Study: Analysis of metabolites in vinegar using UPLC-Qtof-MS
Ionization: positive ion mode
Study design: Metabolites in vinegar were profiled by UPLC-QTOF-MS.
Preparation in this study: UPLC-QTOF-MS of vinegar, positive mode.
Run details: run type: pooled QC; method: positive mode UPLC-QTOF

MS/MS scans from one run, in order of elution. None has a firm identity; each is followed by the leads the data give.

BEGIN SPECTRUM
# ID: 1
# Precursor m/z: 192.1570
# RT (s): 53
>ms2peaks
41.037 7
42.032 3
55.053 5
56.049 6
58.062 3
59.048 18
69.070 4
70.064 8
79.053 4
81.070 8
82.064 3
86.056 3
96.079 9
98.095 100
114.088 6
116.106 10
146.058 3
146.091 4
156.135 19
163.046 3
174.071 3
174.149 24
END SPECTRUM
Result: Likely Triisopropanolamine, CC(O)CN(CC(C)O)CC(C)O (C9H21NO3, [M+H]+).
Chance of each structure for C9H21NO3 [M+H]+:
Triisopropanolamine, CC(O)CN(CC(C)O)CC(C)O, p=0.85
something else, p=0.15
Peak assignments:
m/z 41.037 C3H5+
m/z 55.053 C4H7+
m/z 56.049 C3H6N+
m/z 59.048 C3H7O+
m/z 69.070 C5H9+
m/z 70.064 C4H8N+
m/z 81.070 C6H9+
m/z 96.079 C6H10N+ loss of C3H12O3
m/z 98.095 C6H12N+ loss of C3H10O3
m/z 116.106 C6H14NO+ loss of C3H8O2
m/z 174.149 C9H20NO2+ loss of H2O

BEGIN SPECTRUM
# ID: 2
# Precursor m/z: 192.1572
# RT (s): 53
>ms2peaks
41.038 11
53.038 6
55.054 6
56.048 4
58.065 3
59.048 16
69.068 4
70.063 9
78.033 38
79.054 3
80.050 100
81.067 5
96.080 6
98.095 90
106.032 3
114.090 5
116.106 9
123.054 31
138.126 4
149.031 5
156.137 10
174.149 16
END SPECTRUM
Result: [M+H]+ of C9H21NO3; best candidate, uncertain: Triisopropanolamine, CC(O)CN(CC(C)O)CC(C)O.
Chance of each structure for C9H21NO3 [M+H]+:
Triisopropanolamine, CC(O)CN(CC(C)O)CC(C)O, p=0.53
something else, p=0.47
Peak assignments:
m/z 41.038 C3H5+
m/z 53.038 C4H5+
m/z 55.054 C4H7+
m/z 59.048 C3H7O+
m/z 70.063 C4H8N+
m/z 80.050 C5H6N+
m/z 96.080 C6H10N+ loss of C3H12O3
m/z 98.095 C6H12N+ loss of C3H10O3
m/z 114.090 C6H12NO+ loss of C3H10O2
m/z 116.106 C6H14NO+ loss of C3H8O2
m/z 156.137 C9H18NO+ loss of 2 H2O
m/z 174.149 C9H20NO2+ loss of H2O

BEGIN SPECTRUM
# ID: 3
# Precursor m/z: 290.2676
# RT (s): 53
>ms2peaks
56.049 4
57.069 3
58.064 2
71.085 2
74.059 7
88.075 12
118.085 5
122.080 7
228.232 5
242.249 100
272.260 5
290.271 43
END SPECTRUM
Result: Tentatively N,N-bis(2-hydroxyethyl)dodecan-1-amine oxide, CCCCCCCCCCCC[N+]([O-])(CCO)CCO or a related isomer (C16H35NO3, [M+H]+). Class: Organonitrogen compounds.
Chance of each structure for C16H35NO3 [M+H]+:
N,N-bis(2-hydroxyethyl)dodecan-1-amine oxide, CCCCCCCCCCCC[N+]([O-])(CCO)CCO, p=0.30
something else, p=0.70
Peak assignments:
m/z 74.059 C3H8NO+
m/z 88.075 C4H10NO+
m/z 118.085 C5H12NO2+
m/z 122.080 C4H12NO3+
m/z 228.232 C14H30NO+ loss of C2H6O2
m/z 242.249 C15H32NO+ loss of CH4O2
m/z 272.260 C16H34NO2+ loss of H2O
m/z 290.271 precursor

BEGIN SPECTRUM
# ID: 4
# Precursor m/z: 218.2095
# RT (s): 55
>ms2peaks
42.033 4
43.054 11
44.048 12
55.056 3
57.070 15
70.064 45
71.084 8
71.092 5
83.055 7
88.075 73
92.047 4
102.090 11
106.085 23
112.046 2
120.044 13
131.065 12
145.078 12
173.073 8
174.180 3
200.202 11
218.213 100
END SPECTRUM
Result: [M+H]+ of C12H27NO2; best candidate, uncertain: 2-[2-hydroxyethyl(octyl)amino]ethanol, CCCCCCCCN(CCO)CCO. Class: Organonitrogen compounds.
Chance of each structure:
2-[2-hydroxyethyl(octyl)amino]ethanol, CCCCCCCCN(CCO)CCO as [M+H]+, p=0.56
Dodecanoic acid, CCCCCCCCCCCC(=O)O as [M+NH4]+, p=0.07
something else, p=0.37
Peak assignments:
m/z 42.033 C2H4N+
m/z 43.054 C3H7+
m/z 44.048 C2H6N+
m/z 55.056 C4H7+
m/z 57.070 C4H9+
m/z 70.064 C4H8N+
m/z 71.084 C5H11+
m/z 88.075 C4H10NO+
m/z 102.090 C5H12NO+
m/z 106.085 C4H12NO2+
m/z 200.202 C12H26NO+ loss of H2O
m/z 218.213 precursor

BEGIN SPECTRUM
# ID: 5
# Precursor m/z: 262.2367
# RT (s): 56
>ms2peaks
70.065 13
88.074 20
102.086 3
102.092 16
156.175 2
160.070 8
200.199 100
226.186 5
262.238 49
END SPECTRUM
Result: [M+H]+ of C14H31NO3; best candidate, uncertain: 2-[2-(2-hydroxyethoxy)ethyl-octylamino]ethanol, CCCCCCCCN(CCO)CCOCCO. Class: Organonitrogen compounds.
Chance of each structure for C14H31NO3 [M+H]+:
2-[2-(2-hydroxyethoxy)ethyl-octylamino]ethanol, CCCCCCCCN(CCO)CCOCCO, p=0.69
something else, p=0.31
Peak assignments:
m/z 70.065 C4H8N+
m/z 88.074 C4H10NO+
m/z 102.092 C5H12NO+
m/z 200.199 C12H26NO+ loss of C2H6O2
m/z 262.238 precursor

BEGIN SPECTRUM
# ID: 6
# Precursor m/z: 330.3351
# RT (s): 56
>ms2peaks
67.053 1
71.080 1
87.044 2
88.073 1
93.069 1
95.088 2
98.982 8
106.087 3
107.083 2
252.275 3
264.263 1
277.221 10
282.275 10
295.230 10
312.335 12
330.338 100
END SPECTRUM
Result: Fragments with one fitting formula: 106.087 C4H12NO2+, 87.044 C4H7O2+.

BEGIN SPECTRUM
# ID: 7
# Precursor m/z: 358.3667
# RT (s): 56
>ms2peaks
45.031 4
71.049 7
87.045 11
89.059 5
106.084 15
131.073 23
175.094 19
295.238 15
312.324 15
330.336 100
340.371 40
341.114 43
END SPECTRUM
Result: Precursor loses C2H4 to 330.336, C2H6O to 312.324. Fragments with one fitting formula: 89.059 C4H9O2+, 87.045 C4H7O2+.

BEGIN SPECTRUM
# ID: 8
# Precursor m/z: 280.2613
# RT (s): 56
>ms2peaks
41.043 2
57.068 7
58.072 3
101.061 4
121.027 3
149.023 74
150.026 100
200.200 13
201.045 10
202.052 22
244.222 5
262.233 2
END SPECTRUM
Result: Tentative composition C18H34NO+. This ion alone may not settle the call. Some main peaks are unassigned, so the spectrum may be mixed.

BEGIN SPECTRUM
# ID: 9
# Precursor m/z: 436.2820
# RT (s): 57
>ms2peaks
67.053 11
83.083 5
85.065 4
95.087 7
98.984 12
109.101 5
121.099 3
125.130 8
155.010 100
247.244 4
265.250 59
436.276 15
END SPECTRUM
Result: Tentative composition C21H43NO6P+.
Peak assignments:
m/z 67.053 C5H7+
m/z 85.065 C5H9O+
m/z 95.087 C7H11+
m/z 98.984 H4O4P+
m/z 109.101 C8H13+
m/z 125.130 C9H17+
m/z 155.010 C3H8O5P+
m/z 265.250 C18H33O+
m/z 436.276 precursor

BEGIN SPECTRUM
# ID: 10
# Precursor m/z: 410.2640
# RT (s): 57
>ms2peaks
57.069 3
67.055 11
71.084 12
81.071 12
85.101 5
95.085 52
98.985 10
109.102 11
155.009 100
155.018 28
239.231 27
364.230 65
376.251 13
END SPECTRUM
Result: Tentatively CPA(16:0/0:0), CCCCCCCCCCCCCCCC(=O)OCC1COP(=O)(O)O1 or a related isomer (C19H37O6P, [M+NH4]+).
Chance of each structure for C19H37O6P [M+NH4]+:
CPA(16:0/0:0), CCCCCCCCCCCCCCCC(=O)OCC1COP(=O)(O)O1, p=0.59
something else, p=0.41
Peak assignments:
m/z 67.055 C5H7+
m/z 71.084 C5H11+
m/z 81.071 C6H9+
m/z 85.101 C6H13+
m/z 95.085 C7H11+
m/z 98.985 H4O4P+
m/z 109.102 C8H13+
m/z 155.009 C3H8O5P+

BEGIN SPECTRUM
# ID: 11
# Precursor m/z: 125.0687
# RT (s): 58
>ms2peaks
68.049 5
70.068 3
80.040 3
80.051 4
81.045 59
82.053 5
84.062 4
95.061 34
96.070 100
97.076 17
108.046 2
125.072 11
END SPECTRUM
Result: C6H9N2O+; most likely C6H8N2O as [M+H]+. No structure assigned.

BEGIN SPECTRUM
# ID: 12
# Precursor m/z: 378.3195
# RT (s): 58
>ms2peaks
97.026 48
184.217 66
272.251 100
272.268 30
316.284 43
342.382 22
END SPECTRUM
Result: Formula candidates: C20H44NO5+ (score 0.22, explains 65%).

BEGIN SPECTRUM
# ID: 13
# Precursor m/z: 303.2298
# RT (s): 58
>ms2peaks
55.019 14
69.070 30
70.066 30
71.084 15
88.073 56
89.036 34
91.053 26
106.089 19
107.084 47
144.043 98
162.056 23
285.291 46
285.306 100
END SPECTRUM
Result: Fragments with one fitting formula: 71.084 C5H11+, 70.066 C4H8N+, 69.070 C5H9+, 55.019 C3H3O+.

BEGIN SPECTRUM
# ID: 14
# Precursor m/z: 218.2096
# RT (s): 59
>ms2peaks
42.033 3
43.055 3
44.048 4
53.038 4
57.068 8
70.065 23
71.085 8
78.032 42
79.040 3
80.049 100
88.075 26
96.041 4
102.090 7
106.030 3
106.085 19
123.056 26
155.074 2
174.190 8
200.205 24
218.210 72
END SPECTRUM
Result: Tentative composition C12H28NO2+.

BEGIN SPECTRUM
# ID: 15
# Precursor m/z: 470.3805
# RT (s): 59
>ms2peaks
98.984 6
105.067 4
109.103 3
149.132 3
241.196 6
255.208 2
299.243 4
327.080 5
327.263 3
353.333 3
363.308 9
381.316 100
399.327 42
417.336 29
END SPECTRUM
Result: Likely 5beta-Bufol, CC(CCCC(C)(O)CO)C1CCC2C3C(O)CC4CC(O)CCC4(C)C3CC(O)C12C or a close isomer (C27H48O5, [M+NH4]+).
Chance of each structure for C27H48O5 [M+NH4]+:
5b-Cholestane-3a,7a,12a,23R,25-pentol, CC(CC(O)CC(C)(C)O)C1CCC2C3C(O)CC4CC(O)CCC4(C)C3CC(O)C12C, p=0.12
5beta-Bufol, CC(CCCC(C)(O)CO)C1CCC2C3C(O)CC4CC(O)CCC4(C)C3CC(O)C12C, p=0.11
5b-Cholestane-3a,7a,12a,24,25-pentol, CC(CCC(O)C(C)(C)O)C1CCC2C3C(O)CC4CC(O)CCC4(C)C3CC(O)C12C, p=0.06
something else, p=0.71
Peak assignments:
m/z 241.196 C18H25+
m/z 363.308 C20H43O5+
m/z 381.316 C27H41O+ loss of H11NO4
m/z 399.327 C27H43O2+ loss of H9NO3
m/z 417.336 C27H45O3+ loss of 2 H2O + NH3

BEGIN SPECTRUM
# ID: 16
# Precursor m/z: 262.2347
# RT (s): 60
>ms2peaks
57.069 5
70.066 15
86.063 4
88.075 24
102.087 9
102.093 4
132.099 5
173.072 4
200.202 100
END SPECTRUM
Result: Fragments with one fitting formula: 88.075 C4H10NO+, 57.069 C4H9+.

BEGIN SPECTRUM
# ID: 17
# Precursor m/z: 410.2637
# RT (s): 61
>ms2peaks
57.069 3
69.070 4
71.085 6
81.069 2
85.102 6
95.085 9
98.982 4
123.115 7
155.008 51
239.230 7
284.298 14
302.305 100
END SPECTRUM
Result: Tentative composition C19H41NO6P+. This scan alone may not settle the call.
Peak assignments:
m/z 71.085 C5H11+
m/z 85.102 C6H13+
m/z 95.085 C7H11+
m/z 123.115 C9H15+
m/z 155.008 C3H8O5P+
m/z 302.305 C18H40NO2+

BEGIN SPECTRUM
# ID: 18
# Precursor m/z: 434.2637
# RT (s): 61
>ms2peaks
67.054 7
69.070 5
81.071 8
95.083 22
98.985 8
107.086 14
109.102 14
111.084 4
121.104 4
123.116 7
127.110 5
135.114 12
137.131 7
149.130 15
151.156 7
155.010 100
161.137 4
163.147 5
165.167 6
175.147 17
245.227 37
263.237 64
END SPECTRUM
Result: Fragments with one fitting formula: 109.102 C8H13+, 107.086 C8H11+, 81.071 C6H9+, 69.070 C5H9+. Formula candidates: C21H41NO6P+ (score 0.44, explains 86%).

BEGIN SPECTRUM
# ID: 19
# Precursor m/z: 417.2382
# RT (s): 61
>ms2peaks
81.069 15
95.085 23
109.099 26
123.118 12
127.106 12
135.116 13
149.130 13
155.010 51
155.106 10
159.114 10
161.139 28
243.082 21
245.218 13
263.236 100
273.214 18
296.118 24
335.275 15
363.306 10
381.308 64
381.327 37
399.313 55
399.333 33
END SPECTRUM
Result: Tentative composition C21H38O6P+. Some main peaks are unassigned, so the spectrum may be mixed.

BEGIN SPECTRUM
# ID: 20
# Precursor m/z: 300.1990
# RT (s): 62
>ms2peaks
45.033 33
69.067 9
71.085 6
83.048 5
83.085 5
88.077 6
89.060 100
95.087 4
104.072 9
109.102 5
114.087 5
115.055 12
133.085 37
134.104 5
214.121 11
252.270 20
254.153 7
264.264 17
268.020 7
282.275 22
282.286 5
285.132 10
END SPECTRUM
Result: Likely Hexaethylene glycol, OCCOCCOCCOCCOCCOCCO (C12H26O7, [M+NH4]+). This scan alone may not settle the call.
Chance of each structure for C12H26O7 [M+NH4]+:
Hexaethylene glycol, OCCOCCOCCOCCOCCOCCO, p=0.85
something else, p=0.15
Peak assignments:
m/z 45.033 C2H5O+
m/z 71.085 C5H11+
m/z 83.048 C5H7O+
m/z 83.085 C6H11+
m/z 89.060 C4H9O2+ (piece *CCOCCO)
m/z 95.087 C7H11+
m/z 109.102 C8H13+
m/z 115.055 C9H7+
m/z 133.085 C6H13O3+ (piece *CCOCCOCCO)

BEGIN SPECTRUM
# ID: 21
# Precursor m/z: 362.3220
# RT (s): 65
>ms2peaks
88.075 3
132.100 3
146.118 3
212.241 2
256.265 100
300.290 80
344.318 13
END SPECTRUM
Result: Tentatively CCCCCCCCCCCCN(CCOCCO)CCOCCO or a related isomer (C20H43NO4, [M+H]+). Class: Organonitrogen compounds.
Chance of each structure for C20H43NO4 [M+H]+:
CCCCCCCCCCCCN(CCOCCO)CCOCCO, p=0.54
something else, p=0.46
Peak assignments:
m/z 256.265 C16H34NO+
m/z 300.290 C18H38NO2+ loss of C2H6O2
m/z 344.318 C20H42NO3+ loss of H2O

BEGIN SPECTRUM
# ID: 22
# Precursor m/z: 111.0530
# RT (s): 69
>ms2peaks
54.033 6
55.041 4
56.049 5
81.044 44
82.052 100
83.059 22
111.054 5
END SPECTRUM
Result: C5H7N2O+; most likely C5H6N2O as [M+H]+. No structure assigned.
Chance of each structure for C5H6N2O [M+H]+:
Imidazole-4-acetaldehyde, O=CCc1c[nH]cn1, p=0.35
something else, p=0.65
Peak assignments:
m/z 54.033 C3H4N+ loss of C2H3NO
m/z 56.049 C3H6N+ loss of C2HNO
m/z 81.044 C4H5N2+ loss of CH2O
m/z 83.059 C4H7N2+ loss of CO
m/z 111.054 precursor
